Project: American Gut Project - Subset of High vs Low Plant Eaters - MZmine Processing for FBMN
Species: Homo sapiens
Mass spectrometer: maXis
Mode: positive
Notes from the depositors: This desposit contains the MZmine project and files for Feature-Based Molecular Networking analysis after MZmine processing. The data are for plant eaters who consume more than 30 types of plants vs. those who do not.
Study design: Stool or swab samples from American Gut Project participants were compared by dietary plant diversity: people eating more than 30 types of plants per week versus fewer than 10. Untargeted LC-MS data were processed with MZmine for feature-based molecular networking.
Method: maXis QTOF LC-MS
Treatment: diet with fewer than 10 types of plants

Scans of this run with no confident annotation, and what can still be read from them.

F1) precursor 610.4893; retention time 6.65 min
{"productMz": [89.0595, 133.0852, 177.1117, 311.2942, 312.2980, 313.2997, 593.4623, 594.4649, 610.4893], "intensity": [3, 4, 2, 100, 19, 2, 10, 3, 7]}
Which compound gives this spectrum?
Tentatively CCCCCCCCCCCCCCCCCC(=O)OCCOCCOCCOCCOCCOCCOCCO or a related isomer (C32H64O9, [M+NH4]+). Likely class: Fatty Acyls. Confidence 0.58.
Possible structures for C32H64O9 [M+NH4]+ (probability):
- 58% CCCCCCCCCCCCCCCCCC(=O)OCCOCCOCCOCCOCCOCCOCCO
- 42% none of these
Assigned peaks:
- m/z 610.4893 precursor
- m/z 593.4623 C32H65O9+ (loss of NH3)
- m/z 311.2942 C20H39O2+

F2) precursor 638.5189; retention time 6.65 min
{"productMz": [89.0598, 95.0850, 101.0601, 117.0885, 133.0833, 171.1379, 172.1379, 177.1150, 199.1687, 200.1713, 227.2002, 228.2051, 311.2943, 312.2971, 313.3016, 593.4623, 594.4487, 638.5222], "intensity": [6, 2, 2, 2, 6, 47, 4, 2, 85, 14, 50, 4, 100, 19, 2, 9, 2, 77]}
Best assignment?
Likely CCCCCCCCCCCCCCCCCC(=O)OCCOCCOCCOCCOCCOCCOCCOCC or a close isomer (C34H68O9, [M+NH4]+). Confidence 0.72.
Possible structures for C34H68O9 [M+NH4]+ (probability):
- 72% CCCCCCCCCCCCCCCCCC(=O)OCCOCCOCCOCCOCCOCCOCCOCC
- 28% none of these
Assigned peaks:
- m/z 638.5222 precursor
- m/z 593.4623 C32H65O9+ (loss of C2H7N)
- m/z 311.2943 C20H39O2+
- m/z 227.2002 C14H27O2+
- m/z 199.1687 C12H23O2+
- m/z 171.1379 C10H19O2+

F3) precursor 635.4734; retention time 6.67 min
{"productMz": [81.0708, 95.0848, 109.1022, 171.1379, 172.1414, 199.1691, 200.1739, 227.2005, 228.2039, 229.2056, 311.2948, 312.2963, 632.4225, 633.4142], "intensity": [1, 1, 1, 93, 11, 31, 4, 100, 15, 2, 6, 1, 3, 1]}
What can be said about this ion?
Tentatively CCCCCCCCCCCC(=O)OCCOCCOCCOCCOCCOCCOCCOC(=O)CCCCCCC or a related isomer (C34H66O10, [M+H]+). Confidence 0.69.
Possible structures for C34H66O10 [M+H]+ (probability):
- 69% CCCCCCCCCCCC(=O)OCCOCCOCCOCCOCCOCCOCCOC(=O)CCCCCCC
- 31% none of these
Assigned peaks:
- m/z 311.2948 C20H39O2+
- m/z 227.2005 C14H27O2+
- m/z 199.1691 C12H23O2+
- m/z 171.1379 C10H19O2+

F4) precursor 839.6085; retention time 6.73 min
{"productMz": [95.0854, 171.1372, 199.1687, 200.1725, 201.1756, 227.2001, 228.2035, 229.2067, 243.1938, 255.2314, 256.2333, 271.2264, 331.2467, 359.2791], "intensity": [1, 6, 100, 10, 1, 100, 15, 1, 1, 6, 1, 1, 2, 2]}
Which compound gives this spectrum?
Likely CCCCCCCCCCCC(=O)OCCOCCOCCOCCOCCOCCOCCOCCOCCOCCOCCOC(=O)CCCCCCCCC or a close isomer (C44H86O14, [M+H]+). Confidence 0.72.
Assigned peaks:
- m/z 255.2314 C16H31O2+
- m/z 227.2001 C14H27O2+
- m/z 199.1687 C12H23O2+
- m/z 171.1372 C10H19O2+

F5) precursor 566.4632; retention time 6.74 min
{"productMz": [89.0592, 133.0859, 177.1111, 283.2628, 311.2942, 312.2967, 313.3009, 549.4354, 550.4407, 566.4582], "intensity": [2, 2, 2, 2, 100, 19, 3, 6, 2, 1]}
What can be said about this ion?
Likely CCCCCCCCCCCCCCCCCC(=O)OCCOCCOCCOCCOCCOCCO or a close isomer (C30H60O8, [M+NH4]+). Likely class: Fatty Acyls. Confidence 0.72.
Possible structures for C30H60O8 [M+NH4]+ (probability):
- 72% CCCCCCCCCCCCCCCCCC(=O)OCCOCCOCCOCCOCCOCCO
- 28% none of these
Assigned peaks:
- m/z 566.4582 precursor
- m/z 549.4354 C30H61O8+ (loss of NH3)
- m/z 311.2942 C20H39O2+

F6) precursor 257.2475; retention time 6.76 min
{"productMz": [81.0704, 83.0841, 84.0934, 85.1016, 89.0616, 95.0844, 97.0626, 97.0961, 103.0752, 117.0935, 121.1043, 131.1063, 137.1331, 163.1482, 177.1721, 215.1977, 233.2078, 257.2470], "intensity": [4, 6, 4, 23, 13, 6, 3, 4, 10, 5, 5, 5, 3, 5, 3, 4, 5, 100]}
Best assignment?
Ion formula C16H33O2+; adduct and structure open.

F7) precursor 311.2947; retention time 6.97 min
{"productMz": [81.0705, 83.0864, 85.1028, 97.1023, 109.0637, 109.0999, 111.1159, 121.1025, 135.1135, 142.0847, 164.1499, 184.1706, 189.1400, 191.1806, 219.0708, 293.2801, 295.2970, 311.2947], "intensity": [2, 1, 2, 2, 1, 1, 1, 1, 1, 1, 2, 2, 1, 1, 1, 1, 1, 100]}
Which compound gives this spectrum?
Ion C20H39O2+, likely [M+H]+ of C20H38O2; structure open.

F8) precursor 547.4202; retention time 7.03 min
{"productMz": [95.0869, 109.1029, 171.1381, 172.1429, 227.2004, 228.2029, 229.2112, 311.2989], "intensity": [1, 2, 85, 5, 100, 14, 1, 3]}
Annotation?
Tentatively CCCCCCCCCCCC(=O)OCCOCCOCCOCCOCCOC(=O)CCCCCCC or a related isomer (C30H58O8, [M+H]+). Likely class: Glycerolipids. Confidence 0.70.
Possible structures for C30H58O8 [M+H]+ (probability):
- 70% CCCCCCCCCCCC(=O)OCCOCCOCCOCCOCCOC(=O)CCCCCCC
- 8% CCCCCCCCCCCC(=O)OCCOCCOCCOCCOCCOC(=O)C(CC)CCCC
- 22% none of these
Assigned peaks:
- m/z 227.2004 C14H27O2+
- m/z 171.1381 C10H19O2+

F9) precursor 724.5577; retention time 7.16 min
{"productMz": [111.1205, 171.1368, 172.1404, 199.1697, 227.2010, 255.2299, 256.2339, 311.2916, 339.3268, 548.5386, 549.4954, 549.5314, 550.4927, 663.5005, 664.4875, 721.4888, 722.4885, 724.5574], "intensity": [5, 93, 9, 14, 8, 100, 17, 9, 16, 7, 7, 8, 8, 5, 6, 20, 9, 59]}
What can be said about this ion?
Ion formula C38H78NO11+; adduct and structure open. A better scan would help confirm this.

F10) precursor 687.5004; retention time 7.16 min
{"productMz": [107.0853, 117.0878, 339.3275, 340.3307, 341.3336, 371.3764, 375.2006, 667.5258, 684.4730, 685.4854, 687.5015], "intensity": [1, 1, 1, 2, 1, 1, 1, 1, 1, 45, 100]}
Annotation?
Ion C36H72NaO10+, likely [M+Na]+ of C36H72O10; structure open.

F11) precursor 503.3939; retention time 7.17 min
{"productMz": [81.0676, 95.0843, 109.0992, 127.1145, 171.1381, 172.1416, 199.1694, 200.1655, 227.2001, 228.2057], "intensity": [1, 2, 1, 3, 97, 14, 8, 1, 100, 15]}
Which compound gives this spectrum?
Tentatively CCCCCCCCCCCC(=O)OCCOCCOCCOCCOC(=O)CCCCCCC or a related isomer (C28H54O7, [M+H]+). Confidence 0.67.
Possible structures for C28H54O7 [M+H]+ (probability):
- 67% CCCCCCCCCCCC(=O)OCCOCCOCCOCCOC(=O)CCCCCCC
- 33% none of these
Assigned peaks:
- m/z 227.2001 C14H27O2+
- m/z 199.1694 C12H23O2+
- m/z 171.1381 C10H19O2+

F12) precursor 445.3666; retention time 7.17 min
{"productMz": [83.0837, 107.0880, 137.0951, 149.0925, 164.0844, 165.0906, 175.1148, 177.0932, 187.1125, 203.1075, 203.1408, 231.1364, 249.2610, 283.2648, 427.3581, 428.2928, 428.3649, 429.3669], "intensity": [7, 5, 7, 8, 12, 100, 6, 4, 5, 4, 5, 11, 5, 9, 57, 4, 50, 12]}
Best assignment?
Ion formula C29H49O3+; adduct and structure open. A better scan would help confirm this. Confidence 0.96.
Assigned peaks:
- m/z 428.3649 C29H48O2+•
- m/z 427.3581 C29H47O2+ (loss of H2O)
- m/z 231.1364 C15H19O2+
- m/z 165.0906 C10H13O2+
- m/z 137.0951 C9H13O+

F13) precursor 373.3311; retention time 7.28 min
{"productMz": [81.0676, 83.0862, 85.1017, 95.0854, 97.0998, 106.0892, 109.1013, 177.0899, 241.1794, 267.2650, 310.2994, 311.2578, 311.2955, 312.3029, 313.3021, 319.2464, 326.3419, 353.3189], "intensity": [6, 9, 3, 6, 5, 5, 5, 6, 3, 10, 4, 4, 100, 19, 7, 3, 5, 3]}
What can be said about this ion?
Likely 2-(2-hydroxyethoxy)ethyl octadecanoate, CCCCCCCCCCCCCCCCCC(=O)OCCOCCO or a close isomer (C22H44O4, [M+H]+). Likely class: Fatty Acyls. Confidence 0.74.
Possible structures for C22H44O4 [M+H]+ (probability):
- 74% 2-(2-hydroxyethoxy)ethyl octadecanoate, CCCCCCCCCCCCCCCCCC(=O)OCCOCCO
- 3% 2-(2-hydroxyethoxy)ethyl 16-methylheptadecanoate, CC(C)CCCCCCCCCCCCCCC(=O)OCCOCCO
- 23% none of these
Assigned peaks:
- m/z 311.2955 C20H39O2+ (loss of C2H6O2)
- m/z 311.2578 C19H35O3+ (loss of C3H10O)
- m/z 109.1013 C8H13+
- m/z 95.0854 C7H11+
- m/z 83.0862 C6H11+

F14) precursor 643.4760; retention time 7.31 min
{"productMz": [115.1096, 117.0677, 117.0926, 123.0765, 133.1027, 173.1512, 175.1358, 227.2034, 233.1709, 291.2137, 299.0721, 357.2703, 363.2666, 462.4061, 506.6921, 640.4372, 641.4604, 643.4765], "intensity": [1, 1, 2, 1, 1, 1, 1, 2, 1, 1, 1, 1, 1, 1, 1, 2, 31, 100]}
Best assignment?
Ion formula probably C34H68NaO9+. A better scan would help confirm this.

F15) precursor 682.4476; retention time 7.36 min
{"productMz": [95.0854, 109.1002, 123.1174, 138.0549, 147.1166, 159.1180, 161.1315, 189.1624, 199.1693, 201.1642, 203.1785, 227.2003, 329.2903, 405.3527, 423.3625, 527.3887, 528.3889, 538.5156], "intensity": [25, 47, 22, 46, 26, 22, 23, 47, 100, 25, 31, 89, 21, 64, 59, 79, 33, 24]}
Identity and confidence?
Small ions: 161.1315 C12H17+, 147.1166 C11H15+, 138.0549 C7H8NO2+, 123.1174 C9H15+, 109.1002 C8H13+, 95.0854 C7H11+. Tentative formulas, best first: C37H65NO8P+, score 0.11. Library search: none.

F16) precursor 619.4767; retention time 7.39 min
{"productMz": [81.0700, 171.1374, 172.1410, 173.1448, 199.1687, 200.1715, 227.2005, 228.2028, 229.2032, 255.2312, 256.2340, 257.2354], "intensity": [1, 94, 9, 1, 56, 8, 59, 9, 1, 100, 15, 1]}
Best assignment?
Ion formula probably C34H67O9+. Another ion of the same compound would help confirm this. Confidence 0.76.
Assigned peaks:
- m/z 255.2312 C16H31O2+
- m/z 227.2005 C14H27O2+
- m/z 199.1687 C12H23O2+
- m/z 171.1374 C10H19O2+

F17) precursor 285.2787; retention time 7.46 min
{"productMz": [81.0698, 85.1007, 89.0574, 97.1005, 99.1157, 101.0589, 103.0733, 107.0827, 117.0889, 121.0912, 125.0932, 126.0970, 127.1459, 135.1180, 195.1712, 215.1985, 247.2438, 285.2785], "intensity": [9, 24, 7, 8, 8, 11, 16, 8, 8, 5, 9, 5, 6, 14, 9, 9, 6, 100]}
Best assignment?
Ion formula C18H37O2+; adduct and structure open.

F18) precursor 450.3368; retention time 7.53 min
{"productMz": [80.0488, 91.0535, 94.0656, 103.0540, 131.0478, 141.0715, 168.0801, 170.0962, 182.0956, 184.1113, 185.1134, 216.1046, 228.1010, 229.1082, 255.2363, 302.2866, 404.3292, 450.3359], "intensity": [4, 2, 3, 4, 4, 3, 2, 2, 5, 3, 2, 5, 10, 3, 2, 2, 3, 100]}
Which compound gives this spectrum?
Mass differences fit CH2O2 to 404.3292. Small ions: 170.0962 C12H12N+, 103.0540 C8H7+, 94.0656 C6H8N+, 91.0535 C7H7+, 80.0488 C5H6N+. Commonly read as 91.0535 (benzyl or tropylium), though other structures fit. Formula: undetermined. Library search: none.

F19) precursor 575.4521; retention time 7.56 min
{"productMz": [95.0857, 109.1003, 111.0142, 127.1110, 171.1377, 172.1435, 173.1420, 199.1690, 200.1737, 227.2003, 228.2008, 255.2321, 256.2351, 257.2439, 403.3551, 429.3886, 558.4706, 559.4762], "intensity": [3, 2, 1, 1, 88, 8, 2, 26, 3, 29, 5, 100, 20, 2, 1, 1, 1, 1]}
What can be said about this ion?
Ion formula probably C32H63O8+. Confidence 0.64.
Possible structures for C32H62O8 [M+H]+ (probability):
- 16% CCCCCCCCCCCCCC(=O)OCCOCCOCCOCCOCCOC(=O)CCCCCCC (in silico)
- 84% none of these
Assigned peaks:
- m/z 255.2321 C16H31O2+
- m/z 227.2003 C14H27O2+
- m/z 199.1690 C12H23O2+
- m/z 171.1377 C10H19O2+

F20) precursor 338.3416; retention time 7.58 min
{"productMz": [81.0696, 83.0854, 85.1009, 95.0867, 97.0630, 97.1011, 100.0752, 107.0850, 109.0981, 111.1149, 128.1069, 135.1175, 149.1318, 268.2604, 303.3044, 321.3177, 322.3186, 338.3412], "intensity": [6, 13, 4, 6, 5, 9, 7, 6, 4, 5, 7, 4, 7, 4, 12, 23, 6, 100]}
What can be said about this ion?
Ion formula C22H44NO+; adduct and structure open. A better scan would help confirm this. Confidence 0.98.
Assigned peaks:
- m/z 338.3412 precursor
- m/z 303.3044 C22H39+ (loss of H2O + NH3)
- m/z 149.1318 C11H17+
- m/z 135.1175 C10H15+
- m/z 128.1069 C7H14NO+
- m/z 107.0850 C8H11+
- m/z 100.0752 C5H10NO+
- m/z 97.1011 C7H13+
- m/z 85.1009 C6H13+
- m/z 83.0854 C6H11+
- m/z 81.0696 C6H9+

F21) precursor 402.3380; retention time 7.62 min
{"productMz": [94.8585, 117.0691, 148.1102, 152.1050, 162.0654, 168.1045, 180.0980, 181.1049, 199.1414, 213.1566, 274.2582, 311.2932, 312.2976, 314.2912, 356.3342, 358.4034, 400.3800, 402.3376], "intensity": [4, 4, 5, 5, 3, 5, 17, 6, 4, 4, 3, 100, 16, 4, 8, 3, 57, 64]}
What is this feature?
Ion formula probably C26H44NO2+. A better scan would help confirm this. Confidence 0.56.
Assigned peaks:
- m/z 402.3376 precursor
- m/z 311.2932 C20H39O2+ (loss of C6H5N)

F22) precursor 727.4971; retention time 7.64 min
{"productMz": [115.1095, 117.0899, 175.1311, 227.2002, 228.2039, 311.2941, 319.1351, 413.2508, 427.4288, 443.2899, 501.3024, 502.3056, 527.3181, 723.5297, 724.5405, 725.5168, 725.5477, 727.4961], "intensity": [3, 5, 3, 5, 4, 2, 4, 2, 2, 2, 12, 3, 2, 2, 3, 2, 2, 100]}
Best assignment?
Formula: undetermined. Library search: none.

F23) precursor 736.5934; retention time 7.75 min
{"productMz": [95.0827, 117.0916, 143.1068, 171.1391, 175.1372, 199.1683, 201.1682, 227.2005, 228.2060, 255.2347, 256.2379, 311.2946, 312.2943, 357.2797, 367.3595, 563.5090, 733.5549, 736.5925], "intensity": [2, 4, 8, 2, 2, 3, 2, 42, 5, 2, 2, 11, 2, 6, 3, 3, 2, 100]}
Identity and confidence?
Small ions: 143.1068 C8H15O2+, 117.0916 C6H13O2+. Formula: undetermined. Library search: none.

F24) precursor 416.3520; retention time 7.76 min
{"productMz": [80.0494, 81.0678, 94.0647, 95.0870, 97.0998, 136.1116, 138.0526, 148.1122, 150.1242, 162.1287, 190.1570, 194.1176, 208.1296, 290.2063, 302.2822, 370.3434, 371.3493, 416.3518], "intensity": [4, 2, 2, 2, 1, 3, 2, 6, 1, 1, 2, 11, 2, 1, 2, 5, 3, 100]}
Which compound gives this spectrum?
Ion formula probably C27H46NO2+. Confidence 0.78.
Assigned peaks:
- m/z 416.3518 precursor
- m/z 302.2822 C21H36N+
- m/z 194.1176 C11H16NO2+
- m/z 148.1122 C10H14N+
- m/z 136.1116 C9H14N+
- m/z 94.0647 C6H8N+
- m/z 80.0494 C5H6N+

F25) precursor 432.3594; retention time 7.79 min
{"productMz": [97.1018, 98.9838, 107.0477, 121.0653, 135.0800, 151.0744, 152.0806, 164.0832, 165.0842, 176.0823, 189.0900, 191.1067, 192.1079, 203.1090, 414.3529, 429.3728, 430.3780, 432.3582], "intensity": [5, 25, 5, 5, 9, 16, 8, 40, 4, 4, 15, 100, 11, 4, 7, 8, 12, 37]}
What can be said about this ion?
Small ions: 152.0806 C7H10N3O+, 121.0653 C8H9O+. Tentative formulas, best first: C26H46N3O2+, score 0.15. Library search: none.
